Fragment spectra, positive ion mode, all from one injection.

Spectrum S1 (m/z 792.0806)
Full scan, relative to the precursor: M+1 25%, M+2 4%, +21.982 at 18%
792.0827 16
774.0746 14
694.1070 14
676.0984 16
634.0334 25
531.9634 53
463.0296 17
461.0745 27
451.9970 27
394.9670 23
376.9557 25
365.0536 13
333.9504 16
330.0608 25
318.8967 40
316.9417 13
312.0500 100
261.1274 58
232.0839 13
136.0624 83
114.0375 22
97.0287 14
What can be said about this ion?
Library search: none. No confident formula. Neutral losses: H2O to 774.0746, H3PO4 to 694.1070. Small ions: 136.0624 C5H6N5+, 97.0287 C5H5O2+. Commonly read as 136.0624 (protonated adenine), though other structures fit. Retention time: 346 s. Collision energy 35.

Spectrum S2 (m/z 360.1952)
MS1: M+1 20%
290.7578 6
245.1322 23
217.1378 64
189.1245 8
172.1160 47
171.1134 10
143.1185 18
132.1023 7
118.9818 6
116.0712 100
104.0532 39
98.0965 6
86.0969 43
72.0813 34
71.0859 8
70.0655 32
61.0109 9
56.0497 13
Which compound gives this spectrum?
[M+H]+ of C16H29N3O4S; a weak lead is Ile-Met-Pro, CCC(C)C(N)C(=O)NC(CCSC)C(=O)N1CCCC1C(=O)O or something close to it. Likely class: Carboxylic acids and derivatives. Retention time: 420 s. Collision energy 35.
Peak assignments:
  245.1322 = C11H21N2O2S+ (C5H9NO2 lost)
  217.1378 = C10H21N2OS+ (C6H9NO3 lost)
  189.1245 = C8H17N2O3+ (C8H13NOS lost)
  172.1160 = C9H18NS+ (C7H12N2O4 lost)
  171.1134 = C8H15N2O2+ (C8H15NO2S lost)
  143.1185 = C7H15N2O+
  132.1023 = C6H14NO2+
  116.0712 = C5H10NO2+
  104.0532 = C4H10NS+
  98.0965 = C6H12N+
  86.0969 = C5H12N+
  72.0813 = C4H10N+
  71.0859 = C5H11+
  70.0655 = C4H8N+
  61.0109 = C2H5S+
  56.0497 = C3H6N+

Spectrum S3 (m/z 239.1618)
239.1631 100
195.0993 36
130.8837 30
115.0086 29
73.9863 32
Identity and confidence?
Best ion formula, uncertain: C12H24NaO3+. The spectrum may be mixed. Retention time: 446 s. Collision energy 35.

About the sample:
Species: Vibrio cholerae
Acquired on: Thermo Fusion Orbitrap
Strain: N16961 background
Material: bacterial cells
Method: rp pos
Run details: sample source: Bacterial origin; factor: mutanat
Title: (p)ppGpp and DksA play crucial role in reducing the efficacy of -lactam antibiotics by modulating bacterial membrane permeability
